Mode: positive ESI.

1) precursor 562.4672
strong (>30%): 123.117 83.086 [C6H11+] 81.070 [C6H9+] 285.206 [C16H29O4+] 89.060
medium (5-30%): 95.085 [C7H11+] 373.258 101.060 [C5H9O2+] 241.179 [C14H25O3+] 109.101 [C8H13+]
Result: Best ion formula, uncertain: C31H64NO7+. Confidence 0.54. RT 11.8 min.

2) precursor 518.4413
strong (>30%): 241.180 [C14H25O3+] 151.148 [C11H19+]
medium (5-30%): 95.086 [C7H11+] 109.101 [C8H13+] 121.101 123.117 81.070 [C6H9+] 83.086 [C6H11+] 111.117 [C8H15+]
weak (<5%): 169.158 [C11H21O+]
Result: Best ion formula, uncertain: C29H60NO6+. Confidence 0.60. RT 11.8 min.

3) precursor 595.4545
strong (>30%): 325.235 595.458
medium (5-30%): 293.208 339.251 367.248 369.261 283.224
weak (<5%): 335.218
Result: Ranked ion formulas (unconfirmed): C33H64NaO7+ (score 0.60, explains 81%). The first would be C33H64O7 as [M+Na]+. If C33H64NaO7+: peaks explained: 369.261 C19H38NaO5+, 339.251 C18H36NaO4+, 335.218 C18H32NaO4+, 325.235 C17H34NaO4+, 293.208 C16H30NaO3+, 283.224 C15H32NaO3+. RT 12.3 min.

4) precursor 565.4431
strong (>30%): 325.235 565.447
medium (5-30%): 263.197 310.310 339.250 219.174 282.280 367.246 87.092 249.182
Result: By mass alone: 87.092 C4H11N2+. Ranked ion formulas (unconfirmed): C32H62NaO6+ (score 0.20, explains 68%). RT 12.5 min.

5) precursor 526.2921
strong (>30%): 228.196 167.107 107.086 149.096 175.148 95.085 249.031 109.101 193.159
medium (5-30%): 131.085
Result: Ranked ion formulas (unconfirmed): C27H45NO7P+ (score 0.54, explains 100%). The first would be C27H44NO7P as [M+H]+. If C27H45NO7P+: assigned ions: 249.031 C12H10O4P+, 228.196 C13H26NO2+, 193.159 C13H21O+, 175.148 C13H19+, 167.107 C10H15O2+, 149.096 C10H13O+, 131.085 C10H11+, 109.101 C8H13+, 107.086 C8H11+, 95.085 C7H11+. RT 11.8 min.

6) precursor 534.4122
strong (>30%): 534.413 [C30H57NNaO5+ (precursor)]
medium (5-30%): 97.101 [C7H13+] 125.096 [C8H13O+] 83.086 [C6H11+] 101.060 [C5H9O2+]
weak (<5%): 107.086 [C8H11+] 169.123 [C10H17O2+] 417.221 157.123 [C9H17O2+] 111.081 [C7H11O+]
Result: Best ion formula, uncertain: C30H57NNaO5+. This ion alone may not settle the call. Confidence 0.83. RT 12.0 min.

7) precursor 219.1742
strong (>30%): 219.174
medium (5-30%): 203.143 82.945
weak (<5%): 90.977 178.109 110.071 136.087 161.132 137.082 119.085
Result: Best ion formula, uncertain: C15H23O+. This spectrum alone may not be enough to confirm it. RT 12.7 min.

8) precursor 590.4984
strong (>30%): 95.086 [C7H11+] 109.101 [C8H13+] 151.148 [C11H19+] 101.060 [C5H9O2+] 81.070 [C6H9+]
medium (5-30%): 111.117 [C8H15+] 313.238 [C18H33O4+] 89.060 97.101 [C7H13+] 85.065 [C5H9O+]
Result: Best ion formula, uncertain: C33H68NO7+. Confidence 0.57. RT 12.2 min.

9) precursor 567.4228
strong (>30%): 567.425 [C31H60NaO7+ (precursor)] 369.261 [C19H38NaO5+]
medium (5-30%): 325.235 [C17H34NaO4+] 383.279 [C22H39O5+] 283.225 [C15H32NaO3+]
weak (<5%): 157.122 [C9H17O2+] 327.252 411.271 [C21H40NaO6+] 369.307 95.086 [C7H11+]
Result: Ion C31H60NaO7+, likely [M+Na]+ of C31H60O7; structure open. This ion alone may not settle the call. Confidence 0.87. RT 11.8 min.

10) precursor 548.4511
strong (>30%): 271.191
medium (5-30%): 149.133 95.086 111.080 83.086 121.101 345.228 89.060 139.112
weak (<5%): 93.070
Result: Ranked ion formulas (unconfirmed): C30H62NO7+ (score 0.85, explains 96%). The first would be C30H58O7 as [M+NH4]+. If C30H62NO7+: main product ions: 271.191 C15H27O4+, 149.133 C11H17+, 139.112 C9H15O+, 111.080 C7H11O+, 95.086 C7H11+, 93.070 C7H9+, 83.086 C6H11+. RT 12.1 min.

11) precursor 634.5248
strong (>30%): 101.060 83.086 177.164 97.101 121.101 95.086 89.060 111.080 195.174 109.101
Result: Ranked ion formulas (unconfirmed): C35H72NO8+ (score 0.87, explains 100%). The first would be C35H68O8 as [M+NH4]+. If C35H72NO8+: peaks explained: 195.174 C13H23O+, 177.164 C13H21+, 111.080 C7H11O+, 109.101 C8H13+, 101.060 C5H9O2+, 97.101 C7H13+, 95.086 C7H11+, 83.086 C6H11+. RT 12.2 min.

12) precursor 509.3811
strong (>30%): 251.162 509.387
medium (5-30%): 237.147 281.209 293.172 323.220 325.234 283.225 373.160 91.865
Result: Ranked ion formulas (unconfirmed): C28H54NaO6+ (score 0.23, explains 66%). RT 11.8 min.

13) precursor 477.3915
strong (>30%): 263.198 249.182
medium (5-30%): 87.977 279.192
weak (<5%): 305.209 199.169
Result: Ranked ion formulas (unconfirmed): C28H54NaO4+ (score 0.20, explains 67%). RT 12.9 min.

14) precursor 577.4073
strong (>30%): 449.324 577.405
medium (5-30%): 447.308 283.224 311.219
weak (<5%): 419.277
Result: Ranked ion formulas (unconfirmed): C32H58NaO7+ (score 0.32, explains 66%). RT 12.0 min.

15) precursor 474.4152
strong (>30%): 123.117 83.086 [C6H11+] 81.070 [C6H9+] 197.154 [C12H21O2+]
medium (5-30%): 107.070 [C4H11O3+] 141.091 [C8H13O2+] 95.085 [C7H11+] 89.060 123.081 261.242 [C15H33O3+]
Result: Best ion formula, uncertain: C27H56NO5+. Confidence 0.64. RT 11.9 min.

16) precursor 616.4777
strong (>30%): 321.206 [C19H29O4+] 293.211 [C18H29O3+]
medium (5-30%): 193.122 [C12H17O2+] 85.101 [C6H13+] 149.096 [C10H13O+] 265.144 [C15H21O4+] 616.483 [C34H66NO8+ (precursor)] 89.060 95.086 [C7H11+] 107.086 [C8H11+]
Result: Best ion formula, uncertain: C34H66NO8+. This ion alone may not settle the call. Confidence 0.65. RT 12.0 min.

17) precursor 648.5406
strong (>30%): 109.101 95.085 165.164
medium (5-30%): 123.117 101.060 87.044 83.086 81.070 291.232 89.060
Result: Ranked ion formulas (unconfirmed): C36H74NO8+ (score 0.83, explains 93%). If C36H74NO8+: peaks explained: 291.232 C19H31O2+, 165.164 C12H21+, 109.101 C8H13+, 101.060 C5H9O2+, 95.085 C7H11+, 87.044 C4H7O2+, 83.086 C6H11+, 81.070 C6H9+. RT 12.3 min.

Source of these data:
Source given for the study: environmental samples
Mass spectrometer: Q Exactive
Preparation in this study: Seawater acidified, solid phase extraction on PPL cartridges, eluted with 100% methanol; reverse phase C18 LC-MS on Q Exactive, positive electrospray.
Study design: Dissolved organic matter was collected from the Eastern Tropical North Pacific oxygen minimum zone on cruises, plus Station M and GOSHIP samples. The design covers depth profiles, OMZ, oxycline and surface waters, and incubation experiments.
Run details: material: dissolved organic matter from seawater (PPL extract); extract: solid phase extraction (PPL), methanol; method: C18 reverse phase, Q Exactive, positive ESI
Project: Lab ETNP 2017 and 2018
Tags: DOM, marine metabolomes
Repository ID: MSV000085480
